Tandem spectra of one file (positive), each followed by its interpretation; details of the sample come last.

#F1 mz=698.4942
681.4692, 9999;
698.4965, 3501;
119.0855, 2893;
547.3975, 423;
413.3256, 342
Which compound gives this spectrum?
Ion formula probably C42H68NO7+. tR 6.2 min.
Fragment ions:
  119.0855 C9H11+
  547.3975 C33H55O6+
  681.4692 C42H65O7+ (NH3 lost)
  698.4965 C42H68NO7+ precursor
Candidates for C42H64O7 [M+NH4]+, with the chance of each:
  CCCCCCCCCCCCCCCCCC(=O)OCC(O)C1OC(c2ccc(C)c(C)c2)OC2COC(c3ccc(C)c(C)c3)OC21 (0.14)
  other (0.86)

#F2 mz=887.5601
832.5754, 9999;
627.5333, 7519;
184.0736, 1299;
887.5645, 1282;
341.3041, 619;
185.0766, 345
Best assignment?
Ion formula probably C47H84O13P+. tR 5.9 min.

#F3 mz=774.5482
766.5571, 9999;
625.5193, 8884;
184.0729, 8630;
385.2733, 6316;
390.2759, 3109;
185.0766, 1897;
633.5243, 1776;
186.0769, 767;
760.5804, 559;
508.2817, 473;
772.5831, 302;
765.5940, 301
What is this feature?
Ion formula probably C45H77NO7P+. This scan alone may not settle the call. tR 6.7 min.
Fragment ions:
  184.0729 C5H15NO4P+
  390.2759 C20H41NO4P+
  508.2817 C27H43NO6P+
  633.5243 C43H69O3+

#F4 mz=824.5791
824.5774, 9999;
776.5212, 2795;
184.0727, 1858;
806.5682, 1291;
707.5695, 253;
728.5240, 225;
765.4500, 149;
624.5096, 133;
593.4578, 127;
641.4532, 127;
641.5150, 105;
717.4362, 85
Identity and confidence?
Likely the lipid PC 38:5;O (C46H82NO9P, [M+H]+). tR 5.3 min.
Fragment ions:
  184.0727 C5H15NO4P+
  641.4532 C36H66O7P+
  728.5240 C40H75NO8P+ (C6H8O lost)
  776.5212 C44H75NO8P+ (C2H8O lost)
  806.5682 C46H81NO8P+ (H2O lost)
  824.5774 C46H83NO9P+ precursor

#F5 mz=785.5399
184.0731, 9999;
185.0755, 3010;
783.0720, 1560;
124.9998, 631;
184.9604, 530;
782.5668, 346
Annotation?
Ion formula probably C42H78N2O9P+. tR 6.5 min.
Fragment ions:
  124.9998 C2H6O4P+
  184.0731 C5H15NO4P+

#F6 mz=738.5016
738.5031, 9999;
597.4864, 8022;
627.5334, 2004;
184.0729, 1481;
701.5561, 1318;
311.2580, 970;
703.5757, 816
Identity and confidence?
Composition C41H73NO8P+; not identified further. tR 5.9 min.

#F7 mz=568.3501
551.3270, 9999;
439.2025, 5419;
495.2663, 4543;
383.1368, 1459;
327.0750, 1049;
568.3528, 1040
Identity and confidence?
C34H51NO4P+; most likely C34H47O4P as [M+NH4]+. No structure assigned. tR 5.7 min.
Fragment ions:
  439.2025 C26H32O4P+
  495.2663 C30H40O4P+ (C4H11N lost)
  551.3270 C34H48O4P+ (NH3 lost)
  568.3528 C34H51NO4P+ precursor
Candidates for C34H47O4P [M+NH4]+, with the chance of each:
  bis(2,4-ditert-butylphenyl) phenyl phosphate, CC(C)(C)c1ccc(OP(=O)(Oc2ccccc2)Oc2ccc(C(C)(C)C)cc2C(C)(C)C)c(C(C)(C)C)c1 (0.22)
  CC(C)(C)c1ccc(OP(=O)(Oc2ccc(C(C)(C)C)cc2)Oc2ccc(C(C)(C)C)cc2C(C)(C)C)cc1 (in silico) (0.12)
  other (0.66)

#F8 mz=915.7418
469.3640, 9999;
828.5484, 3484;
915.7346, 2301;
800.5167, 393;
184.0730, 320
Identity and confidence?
Composition C58H100NaO6+; not identified further. This scan alone may not settle the call. tR 5.6 min.
Fragment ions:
  469.3640 C29H50NaO3+
  915.7346 C58H100NaO6+ precursor

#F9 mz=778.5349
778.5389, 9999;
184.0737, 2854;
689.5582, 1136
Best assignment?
C44H77NO8P+; most likely C44H76NO8P as [M+H]+. No structure assigned. Class: Glycerophospholipids. tR 5.5 min.
Fragment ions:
  184.0737 C5H15NO4P+
  778.5389 C44H77NO8P+ precursor

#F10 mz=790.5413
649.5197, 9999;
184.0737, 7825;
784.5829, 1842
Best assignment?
Ion formula probably C45H77NO8P+. tR 6.4 min.
Fragment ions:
  184.0737 C5H15NO4P+
  649.5197 C43H69O4+

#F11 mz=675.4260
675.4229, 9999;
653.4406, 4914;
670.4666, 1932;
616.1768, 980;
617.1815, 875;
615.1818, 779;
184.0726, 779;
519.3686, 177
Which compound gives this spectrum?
Ion formula probably C40H60NaO7+. This ion alone may not settle the call. tR 5.5 min.

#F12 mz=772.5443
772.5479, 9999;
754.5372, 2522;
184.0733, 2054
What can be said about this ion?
Tentatively the lipid PC 34:3;O (C42H78NO9P, [M+H]+). This scan alone may not settle the call. tR 5.4 min.
Fragment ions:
  184.0733 C5H15NO4P+
  754.5372 C42H77NO8P+ (H2O lost)
  772.5479 C42H79NO9P+ precursor

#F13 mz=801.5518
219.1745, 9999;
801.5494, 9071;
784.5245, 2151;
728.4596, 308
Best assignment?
Tentatively Irganox 3114, CC(C)(C)c1cc(Cn2c(=O)n(Cc3cc(C(C)(C)C)c(O)c(C(C)(C)C)c3)c(=O)n(Cc3cc(C(C)(C)C)c(O)c(C(C)(C)C)c3)c2=O)cc(C(C)(C)C)c1O (C48H69N3O6, [M+NH4]+). Class: Benzene and substituted derivatives. tR 5.6 min.
Fragment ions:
  219.1745 C15H23O+
  784.5245 C48H70N3O6+ (NH3 lost)
  801.5494 C48H73N4O6+ precursor
Candidates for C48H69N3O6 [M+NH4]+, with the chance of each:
  Irganox 3114, CC(C)(C)c1cc(Cn2c(=O)n(Cc3cc(C(C)(C)C)c(O)c(C(C)(C)C)c3)c(=O)n(Cc3cc(C(C)(C)C)c(O)c(C(C)(C)C)c3)c2=O)cc(C(C)(C)C)c1O (0.65)
  other (0.35)

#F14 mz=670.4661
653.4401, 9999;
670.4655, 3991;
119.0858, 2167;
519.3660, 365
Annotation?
C40H64NO7+; most likely C40H60O7 as [M+NH4]+. No structure assigned. tR 5.4 min.
Fragment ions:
  119.0858 C9H11+
  653.4401 C40H61O7+ (NH3 lost)
  670.4655 C40H64NO7+ precursor
Candidates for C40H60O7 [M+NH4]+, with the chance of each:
  CCCCCCCCCCCCCCCCCC(=O)OCC(O)C1OC(c2ccc(C)cc2)OC2COC(c3ccc(C)cc3)OC21 (0.30)
  CCCCCCCCCCCCCCCCCC(=O)OCC(O)C1OC(c2ccc(C)c(C)c2)OC2COC(c3ccccc3)OC21 (in silico) (0.03)
  CCCCCCCCCCCCCCCC(=O)OCC(O)C1OC(c2ccc(CC)cc2)OC2COC(c3ccc(CC)cc3)OC21 (in silico) (0.03)
  other (0.64)

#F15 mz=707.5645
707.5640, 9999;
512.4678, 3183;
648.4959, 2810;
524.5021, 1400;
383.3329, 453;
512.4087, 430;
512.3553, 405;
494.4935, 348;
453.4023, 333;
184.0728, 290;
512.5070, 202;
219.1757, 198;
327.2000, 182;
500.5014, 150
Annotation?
Mass differences fit C3H9N to 648.4959. Tentative formulas, best first: C38H80N2O7P+ 0.13. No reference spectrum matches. tR 5.3 min.

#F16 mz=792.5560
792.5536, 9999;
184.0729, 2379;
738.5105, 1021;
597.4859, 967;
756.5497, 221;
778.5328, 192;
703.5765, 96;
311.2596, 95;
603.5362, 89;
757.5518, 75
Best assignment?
Ion formula probably C45H79NO8P+. This scan alone may not settle the call. tR 5.9 min.
Fragment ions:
  184.0729 C5H15NO4P+
  738.5105 C41H73NO8P+ (C4H6 lost)
  792.5536 C45H79NO8P+ precursor

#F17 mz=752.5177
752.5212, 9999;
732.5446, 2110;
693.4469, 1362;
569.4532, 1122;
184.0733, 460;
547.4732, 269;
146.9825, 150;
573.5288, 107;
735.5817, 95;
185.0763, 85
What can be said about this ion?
Ion formula probably C40H76NNaO8P+. tR 5.7 min.
Fragment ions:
  146.9825 C2H5NaO4P+
  573.5288 C38H69O3+
  693.4469 C37H67NaO8P+ (C3H9N lost)
  752.5212 C40H76NNaO8P+ precursor

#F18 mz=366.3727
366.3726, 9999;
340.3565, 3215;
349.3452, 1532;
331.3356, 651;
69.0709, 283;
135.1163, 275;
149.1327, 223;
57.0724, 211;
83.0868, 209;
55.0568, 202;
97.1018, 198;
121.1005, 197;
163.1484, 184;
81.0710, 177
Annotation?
Tentatively the lipid FA 24:1 amide (C24H47NO, [M+H]+). tR 5.4 min.
Fragment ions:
  69.0709 C5H9+
  81.0710 C6H9+
  83.0868 C6H11+
  97.1018 C7H13+
  121.1005 C9H13+
  135.1163 C10H15+
  149.1327 C11H17+
  163.1484 C12H19+
  331.3356 C24H43+ (H2O + NH3 lost)
  340.3565 C22H46NO+ (C2H2 lost)
  349.3452 C24H45O+ (NH3 lost)
  366.3726 C24H48NO+ precursor

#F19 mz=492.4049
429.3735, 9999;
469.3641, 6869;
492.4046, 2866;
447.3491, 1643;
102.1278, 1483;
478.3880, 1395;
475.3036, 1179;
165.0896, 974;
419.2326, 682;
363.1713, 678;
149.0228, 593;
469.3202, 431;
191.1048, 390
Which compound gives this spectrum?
Ion formula probably C30H54NO4+. The call may need more than this one scan. tR 5.5 min.
Fragment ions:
  149.0228 C8H5O3+
  429.3735 C29H49O2+ (CH5NO2 lost)
  447.3491 C28H47O4+ (C2H7N lost)
  478.3880 C29H52NO4+ (CH2 lost)
  492.4046 C30H54NO4+ precursor
Candidates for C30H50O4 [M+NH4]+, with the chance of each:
  Diundecyl phthalate, CCCCCCCCCCCOC(=O)c1ccccc1C(=O)OCCCCCCCCCCC (0.10)
  4-O-decan-2-yl 1-O-dodecyl benzene-1,4-dicarboxylate, CCCCCCCCCCCCOC(=O)c1ccc(C(=O)OC(C)CCCCCCCC)cc1 (0.03)
  other (0.87)

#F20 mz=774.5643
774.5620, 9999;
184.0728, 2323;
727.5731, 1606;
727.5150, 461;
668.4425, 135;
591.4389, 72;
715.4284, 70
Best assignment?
C42H81NO9P+; most likely C42H80NO9P as [M+H]+. No structure assigned. Class: Glycerophospholipids. tR 5.6 min.
Fragment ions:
  184.0728 C5H15NO4P+
  727.5150 C40H74NO8P+•
  774.5620 C42H81NO9P+ precursor

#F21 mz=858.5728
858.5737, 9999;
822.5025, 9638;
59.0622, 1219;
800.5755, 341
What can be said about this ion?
Ion formula probably C50H76N5O7+. This ion alone may not settle the call. Much of the strong signal is not assigned to this ion. tR 5.3 min.

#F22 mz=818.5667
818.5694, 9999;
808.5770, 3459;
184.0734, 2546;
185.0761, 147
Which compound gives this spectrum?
Ion formula probably C47H81NO8P+. tR 6.0 min.

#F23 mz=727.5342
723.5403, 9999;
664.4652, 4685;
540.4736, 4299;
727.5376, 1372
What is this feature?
Ion formula probably C38H77N2NaO7P+. This ion alone may not settle the call. tR 5.3 min.

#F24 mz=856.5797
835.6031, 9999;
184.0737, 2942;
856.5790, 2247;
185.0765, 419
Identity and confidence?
Ion formula probably C48H84NNaO8P+. This scan alone may not settle the call. Much of the strong signal is not assigned to this ion. tR 6.7 min.

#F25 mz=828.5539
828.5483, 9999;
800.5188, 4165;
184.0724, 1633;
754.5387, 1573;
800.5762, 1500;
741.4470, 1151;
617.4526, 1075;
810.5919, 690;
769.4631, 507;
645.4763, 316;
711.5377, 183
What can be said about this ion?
Ion formula probably C48H79NO8P+. tR 5.6 min.
Fragment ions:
  184.0724 C5H15NO4P+
  741.4470 C43H66O8P+ (C5H13N lost)
  800.5188 C46H75NO8P+ (C2H4 lost)
  828.5483 C48H79NO8P+ precursor

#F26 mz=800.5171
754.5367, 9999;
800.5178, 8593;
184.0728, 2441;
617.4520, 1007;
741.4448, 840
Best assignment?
Ion formula probably C44H76NNaO8P+. This ion alone may not settle the call. tR 5.5 min.

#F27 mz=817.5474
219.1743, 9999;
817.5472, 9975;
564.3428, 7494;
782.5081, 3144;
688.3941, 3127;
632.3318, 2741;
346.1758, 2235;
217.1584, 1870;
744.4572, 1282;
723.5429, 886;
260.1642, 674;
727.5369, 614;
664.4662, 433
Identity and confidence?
C48H73N4O7+; most likely C48H69N3O7 as [M+NH4]+. No structure assigned. Class: Benzene and substituted derivatives. tR 5.3 min.
Fragment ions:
  217.1584 C15H21O+
  219.1743 C15H23O+
  260.1642 C16H22NO2+
  346.1758 C18H24N3O4+
  564.3428 C33H46N3O5+
  632.3318 C36H46N3O7+
  664.4662 C40H62N3O5+
  688.3941 C40H54N3O7+
  744.4572 C44H62N3O7+ (C4H11N lost)
  782.5081 C48H68N3O6+ (H2O + NH3 lost)
  817.5472 C48H73N4O7+ precursor
Candidates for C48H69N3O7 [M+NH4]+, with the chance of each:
  CC(C)(C)c1cc(Cn2c(=O)n(Cc3cc(C(C)(C)C)c(O)c(C(C)(C)C)c3)c(=O)n(C(O)c3cc(C(C)(C)C)c(O)c(C(C)(C)C)c3)c2=O)cc(C(C)(C)C)c1O (in silico) (0.12)
  CC(C)(C)c1cc(Cn2c(=O)n(Cc3cc(C(C)(C)C)c(O)c(C(C)(C)C)c3)c(=O)n(Cc3cc(C(C)(C)C)c(O)c(C(C)(C)CO)c3)c2=O)cc(C(C)(C)C)c1O (in silico) (0.04)
  other (0.84)

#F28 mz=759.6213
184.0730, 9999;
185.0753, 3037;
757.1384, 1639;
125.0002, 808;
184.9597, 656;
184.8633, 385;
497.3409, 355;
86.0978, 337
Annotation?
Likely the lipid SM 37:3;O2 (C42H81N2O6P, [M+NH4]+). What was isolated is the M+1 isotope of that ion. tR 6.3 min.

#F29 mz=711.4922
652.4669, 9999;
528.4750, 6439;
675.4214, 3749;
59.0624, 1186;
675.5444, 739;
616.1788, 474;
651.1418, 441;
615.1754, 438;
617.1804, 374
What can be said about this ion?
Ion formula probably C42H67N2O7+. This ion alone may not settle the call. tR 5.5 min.

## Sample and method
Source: Mus musculus
Preparation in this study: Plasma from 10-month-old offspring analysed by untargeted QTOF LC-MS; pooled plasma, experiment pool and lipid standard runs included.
This injection: treatment: maternal control diet, no BPA; time: 10 months; material: plasma
Data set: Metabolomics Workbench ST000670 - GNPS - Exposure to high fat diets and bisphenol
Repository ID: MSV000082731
